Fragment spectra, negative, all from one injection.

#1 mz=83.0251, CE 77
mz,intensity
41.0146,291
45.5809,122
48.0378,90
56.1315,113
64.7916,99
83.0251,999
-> Ion formula C3H3N2O-; adduct and structure open. A better scan would help confirm this. tR 338 s.

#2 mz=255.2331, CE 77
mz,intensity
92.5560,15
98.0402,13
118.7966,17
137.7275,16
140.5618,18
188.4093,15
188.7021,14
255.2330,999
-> Tentative composition C16H31O2-. A better scan would help confirm this. tR 339 s.

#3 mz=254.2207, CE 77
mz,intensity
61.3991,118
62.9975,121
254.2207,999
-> Ion formula C16H29O2-; adduct and structure open. What was isolated is the M+1 isotope of that ion. tR 340 s.

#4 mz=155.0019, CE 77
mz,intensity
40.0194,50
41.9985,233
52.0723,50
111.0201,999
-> Tentative composition C3H7O5S-. Another ion of the same compound would help confirm this. Some main peaks are unassigned, so the spectrum may be mixed. The spectrum may be mixed. tR 341 s.

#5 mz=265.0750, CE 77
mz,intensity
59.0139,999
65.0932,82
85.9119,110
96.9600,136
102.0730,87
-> Tentative composition C10H17O6S-. Estimated probability 0.62. tR 341 s.
Peak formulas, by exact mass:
96.9600: HO4S-
59.0139: C2H3O2-

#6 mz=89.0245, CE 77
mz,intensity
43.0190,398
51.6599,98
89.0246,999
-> Ion formula C3H5O3-; adduct and structure open. A better scan would help confirm this. Estimated probability 0.98. tR 342 s.
Peak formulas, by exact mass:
89.0246: C3H5O3- (precursor)
43.0190: C2H3O- loss of CH2O2

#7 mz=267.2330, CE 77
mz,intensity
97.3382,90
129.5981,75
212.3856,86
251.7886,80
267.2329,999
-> Tentative composition C17H31O2-. A better scan would help confirm this. tR 342 s.

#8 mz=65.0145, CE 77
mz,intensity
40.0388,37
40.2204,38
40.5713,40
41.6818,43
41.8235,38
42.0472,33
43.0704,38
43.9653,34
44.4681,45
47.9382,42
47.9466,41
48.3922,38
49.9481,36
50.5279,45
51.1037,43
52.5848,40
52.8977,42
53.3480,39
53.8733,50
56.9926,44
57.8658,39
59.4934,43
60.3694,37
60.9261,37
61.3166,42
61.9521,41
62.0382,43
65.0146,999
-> Ion C3HN2-, likely [M-H]- of C3H2N2; structure open. tR 342 s.

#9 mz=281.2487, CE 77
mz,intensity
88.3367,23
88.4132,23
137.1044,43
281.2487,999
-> Ion formula C18H33O2-; adduct and structure open. A better scan would help confirm this. tR 342 s.

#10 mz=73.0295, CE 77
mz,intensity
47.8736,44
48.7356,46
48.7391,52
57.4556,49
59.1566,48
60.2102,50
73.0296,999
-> Tentative composition C3H5O2-. A better scan would help confirm this. tR 343 s.

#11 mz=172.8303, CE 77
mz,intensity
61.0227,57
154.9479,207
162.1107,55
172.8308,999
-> Reads as inorganic or metal-containing ion. A better scan would help confirm this. Estimated probability 0.78. tR 344 s.

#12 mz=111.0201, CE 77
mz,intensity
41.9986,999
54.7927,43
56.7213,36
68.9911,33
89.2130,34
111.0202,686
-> Ion formula C4H3N2O2-; adduct and structure open. A better scan would help confirm this. Estimated probability 0.98. tR 344 s.
Peak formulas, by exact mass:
111.0202: C4H3N2O2- (precursor)
41.9986: CNO- loss of C3H3NO

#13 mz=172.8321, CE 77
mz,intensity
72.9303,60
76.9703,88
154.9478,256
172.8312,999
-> Reads as inorganic or metal-containing ion. A better scan would help confirm this. Estimated probability 0.78. tR 344 s.

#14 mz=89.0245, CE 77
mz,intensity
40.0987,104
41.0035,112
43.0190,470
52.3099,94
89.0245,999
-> Ion formula C3H5O3-; adduct and structure open. Estimated probability 1.00. tR 345 s.
Peak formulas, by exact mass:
89.0245: C3H5O3- (precursor)
43.0190: C2H3O- loss of CH2O2
41.0035: C2HO- loss of CH4O2

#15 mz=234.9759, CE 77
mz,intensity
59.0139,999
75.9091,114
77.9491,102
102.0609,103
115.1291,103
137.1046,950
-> Reads as inorganic or metal-containing ion. A better scan would help confirm this. Estimated probability 0.78. The spectrum may be mixed. tR 345 s.

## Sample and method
Sample origin: Escherichia coli
Acquired on: Thermo Orbitrap Exploris 240
Sample: strain: clinical isolate; time: 0 h; material: bacterial cell pellet; dose: 4x MIC
Project: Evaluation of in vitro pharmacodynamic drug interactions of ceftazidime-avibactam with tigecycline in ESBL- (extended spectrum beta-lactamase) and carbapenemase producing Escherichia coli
